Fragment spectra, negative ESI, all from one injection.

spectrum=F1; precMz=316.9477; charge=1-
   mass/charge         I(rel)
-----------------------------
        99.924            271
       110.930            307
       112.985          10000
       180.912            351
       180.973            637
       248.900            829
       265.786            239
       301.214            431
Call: Reads as inorganic or metal-containing ion. Elutes at 3.5 min. Collision energy 25.

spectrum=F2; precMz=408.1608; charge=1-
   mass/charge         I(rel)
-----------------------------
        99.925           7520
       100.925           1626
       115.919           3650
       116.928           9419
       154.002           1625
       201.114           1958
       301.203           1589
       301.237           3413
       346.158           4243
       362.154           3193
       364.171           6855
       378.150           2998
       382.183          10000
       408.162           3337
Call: Likely iron adduct ion: FeC17H35NO4Cl-. Elutes at 3.9 min. Collision energy 25.

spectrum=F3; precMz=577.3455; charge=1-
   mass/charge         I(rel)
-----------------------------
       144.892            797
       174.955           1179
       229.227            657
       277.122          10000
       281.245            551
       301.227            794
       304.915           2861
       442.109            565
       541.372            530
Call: Ion C29H54ClN2O5S-, likely [M+Cl]- of C29H54N2O5S; structure open. This ion alone may not settle the call. Elutes at 3.7 min. Collision energy 25.
Annotated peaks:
- 174.955 = C4ClN2O4-

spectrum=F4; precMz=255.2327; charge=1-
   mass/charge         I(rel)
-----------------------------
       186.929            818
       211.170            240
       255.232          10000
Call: Reads as inorganic or metal-containing ion. A better scan would help confirm this. Elutes at 3.4 min. Collision energy 25.

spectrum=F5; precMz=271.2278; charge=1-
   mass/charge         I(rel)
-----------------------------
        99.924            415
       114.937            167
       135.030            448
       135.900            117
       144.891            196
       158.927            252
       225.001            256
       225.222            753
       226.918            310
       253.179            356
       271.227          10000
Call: The ion is C16H31O3-. Elutes at 3.3 min. Collision energy 25.

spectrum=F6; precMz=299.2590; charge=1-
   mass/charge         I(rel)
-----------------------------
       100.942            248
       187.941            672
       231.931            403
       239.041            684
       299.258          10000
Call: Ion formula probably C18H35O3-. Elutes at 3.6 min. Collision energy 25.

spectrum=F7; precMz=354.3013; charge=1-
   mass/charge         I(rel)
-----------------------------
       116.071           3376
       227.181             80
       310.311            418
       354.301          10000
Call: Ion C21H40NO3-, likely [M-H]- of C21H41NO3; structure open. Elutes at 3.4 min. Collision energy 25.
Candidates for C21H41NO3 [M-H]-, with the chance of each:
- 0.43 N-Palmitoyl valine, CCCCCCCCCCCCCCCC(=O)NC(C(=O)O)C(C)C
- 0.07 2-(hexadecanoylamino)pentanoic acid, CCCCCCCCCCCCCCCC(=O)NC(CCC)C(=O)O
- 0.50 none of these
Annotated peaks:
- 116.071 = C5H10NO2-
- 310.311 = C20H40NO- (loss of CO2)
- 354.301 = precursor

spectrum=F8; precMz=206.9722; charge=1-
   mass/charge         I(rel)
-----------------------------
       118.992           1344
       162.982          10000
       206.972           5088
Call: Reads as inorganic or metal-containing ion. Elutes at 3.4 min. Collision energy 25.

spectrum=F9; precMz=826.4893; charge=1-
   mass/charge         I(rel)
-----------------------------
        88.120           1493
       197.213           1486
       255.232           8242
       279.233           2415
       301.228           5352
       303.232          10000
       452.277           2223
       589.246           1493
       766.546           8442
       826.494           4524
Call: The ion is C43H73NO12P-. A better scan would help confirm this. Elutes at 3.5 min. Collision energy 25.

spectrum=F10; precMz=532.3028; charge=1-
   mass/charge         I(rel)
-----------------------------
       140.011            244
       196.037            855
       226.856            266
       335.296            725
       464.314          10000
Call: Ion formula probably C24H48NNaO8P-. This ion alone may not settle the call. Elutes at 3.3 min. Collision energy 25.
Annotated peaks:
- 335.296 = C22H39O2- (loss of C2H9NNaO6P)
- 464.314 = C23H47NO6P- (loss of CHNaO2)

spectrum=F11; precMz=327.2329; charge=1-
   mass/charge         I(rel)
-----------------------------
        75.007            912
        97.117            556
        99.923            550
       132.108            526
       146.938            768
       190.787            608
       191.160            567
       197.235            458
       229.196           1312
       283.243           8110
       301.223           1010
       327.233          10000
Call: Ion formula probably C22H31O2-. May be an in-source fragment. Elutes at 3.8 min. Collision energy 25.
Annotated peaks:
- 229.196 = C17H25- (loss of C5H6O2)
- 283.243 = C21H31- (loss of CO2)
- 327.233 = precursor

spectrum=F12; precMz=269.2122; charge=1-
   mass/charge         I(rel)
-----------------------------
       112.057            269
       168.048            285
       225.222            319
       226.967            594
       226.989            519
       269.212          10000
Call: Ion formula probably C16H29O3-. A better scan would help confirm this. Elutes at 3.8 min. Collision energy 25.

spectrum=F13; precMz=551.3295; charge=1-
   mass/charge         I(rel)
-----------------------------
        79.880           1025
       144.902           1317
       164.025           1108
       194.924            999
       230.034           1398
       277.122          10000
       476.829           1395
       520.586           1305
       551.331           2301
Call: Ion C27H52ClN2O5S-, likely [M+Cl]- of C27H52N2O5S; structure open. A better scan would help confirm this. Elutes at 3.6 min. Collision energy 25.
Candidates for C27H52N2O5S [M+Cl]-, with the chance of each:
- 0.15 CCCCCCCCCCCCCCCC(=O)SCCNC(=O)CCNC(=O)C(O)C(C)(C)CO (in silico)
- 0.85 none of these
Annotated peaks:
- 230.034 = C10H11ClO4-•
- 551.331 = precursor

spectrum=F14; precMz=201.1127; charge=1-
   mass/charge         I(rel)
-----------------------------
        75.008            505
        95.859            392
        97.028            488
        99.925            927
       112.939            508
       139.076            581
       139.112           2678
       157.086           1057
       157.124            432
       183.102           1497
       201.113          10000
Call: Ion formula probably C10H17O4-. A better scan would help confirm this. The spectrum may be mixed. Elutes at 3.8 min. Collision energy 25.
Annotated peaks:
- 97.028 = C5H5O2- (loss of C5H12O2)
- 139.076 = C8H11O2- (loss of C2H6O2)
- 139.112 = C9H15O- (loss of CH2O3)
- 157.086 = C8H13O3- (loss of C2H4O)
- 157.124 = C9H17O2- (loss of CO2)
- 183.102 = C10H15O3- (loss of H2O)
- 201.113 = precursor

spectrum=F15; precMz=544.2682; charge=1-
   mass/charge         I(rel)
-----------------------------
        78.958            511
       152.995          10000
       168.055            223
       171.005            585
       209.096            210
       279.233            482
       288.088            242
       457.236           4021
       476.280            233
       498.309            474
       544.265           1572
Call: A weak lead: LPS 20:4, C26H44NO9P, [M-H]-. Elutes at 3.3 min. Collision energy 25.
Annotated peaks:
- 78.958 = O3P-
- 152.995 = C3H6O5P-
- 279.233 = C18H31O2-
- 457.236 = C23H38O7P- (loss of C3H5NO2)
- 544.265 = precursor

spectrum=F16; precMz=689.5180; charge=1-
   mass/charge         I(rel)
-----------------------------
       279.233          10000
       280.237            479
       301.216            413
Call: Ion formula probably C45H69O5-. A better scan would help confirm this. Elutes at 3.4 min. Collision energy 25.
Annotated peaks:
- 279.233 = C18H31O2-

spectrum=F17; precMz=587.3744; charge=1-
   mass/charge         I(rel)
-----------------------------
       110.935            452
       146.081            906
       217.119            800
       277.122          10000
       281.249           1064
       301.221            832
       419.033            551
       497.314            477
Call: Ion formula probably C30H55N2O7S-. Elutes at 3.6 min. Collision energy 25.
Annotated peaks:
- 146.081 = C6H12NO3-
- 217.119 = C9H17N2O4-
- 281.249 = C18H33O2-
- 301.221 = C17H33O2S-

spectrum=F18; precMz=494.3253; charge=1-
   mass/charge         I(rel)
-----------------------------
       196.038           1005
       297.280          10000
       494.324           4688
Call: Probably LPE 19:0, C24H50NO7P, as [M-H]-. Elutes at 3.4 min. Collision energy 25.
Annotated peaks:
- 196.038 = C5H11NO5P-
- 297.280 = C19H37O2- (loss of C5H12NO5P)
- 494.324 = precursor

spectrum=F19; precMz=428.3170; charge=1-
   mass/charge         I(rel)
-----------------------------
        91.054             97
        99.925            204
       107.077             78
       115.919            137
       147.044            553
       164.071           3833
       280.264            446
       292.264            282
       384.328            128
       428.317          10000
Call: A weak lead: FA 18:1 amide of phenylalanine, C27H43NO3, [M-H]-. Elutes at 3.6 min. Collision energy 25.
Annotated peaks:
- 147.044 = C9H7O2-
- 164.071 = C9H10NO2-
- 280.264 = C18H34NO- (loss of C9H8O2)
- 292.264 = C19H34NO- (loss of C8H8O2)
- 428.317 = precursor

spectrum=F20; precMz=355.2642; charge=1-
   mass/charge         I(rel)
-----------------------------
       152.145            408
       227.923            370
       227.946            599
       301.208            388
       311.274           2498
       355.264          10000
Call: Ion C24H35O2-, likely [M-H]- of C24H36O2; structure open. Elutes at 3.6 min. Collision energy 25.
Annotated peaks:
- 311.274 = C23H35- (loss of CO2)
- 355.264 = precursor

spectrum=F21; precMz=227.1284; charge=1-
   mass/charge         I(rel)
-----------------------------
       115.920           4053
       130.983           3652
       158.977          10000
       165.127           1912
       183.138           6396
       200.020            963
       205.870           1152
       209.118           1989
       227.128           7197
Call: The ion is C12H19O4-. The spectrum may be mixed. Elutes at 3.8 min. Collision energy 25.

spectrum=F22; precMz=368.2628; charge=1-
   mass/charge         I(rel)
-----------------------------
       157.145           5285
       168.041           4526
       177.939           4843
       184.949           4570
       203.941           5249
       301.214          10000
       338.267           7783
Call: Ion formula probably C21H38NO2S-. This ion alone may not settle the call. Some main peaks are unassigned, so the spectrum may be mixed. Elutes at 3.4 min. Collision energy 25.

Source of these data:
Sample origin: Mus musculus
MS platform: Thermo Q Exactive Plus Orbitrap
Genotype: wild type
Material: liver
Treatment: 24 h fasting, no NAC
Method: negative mode, reversed phase C18
This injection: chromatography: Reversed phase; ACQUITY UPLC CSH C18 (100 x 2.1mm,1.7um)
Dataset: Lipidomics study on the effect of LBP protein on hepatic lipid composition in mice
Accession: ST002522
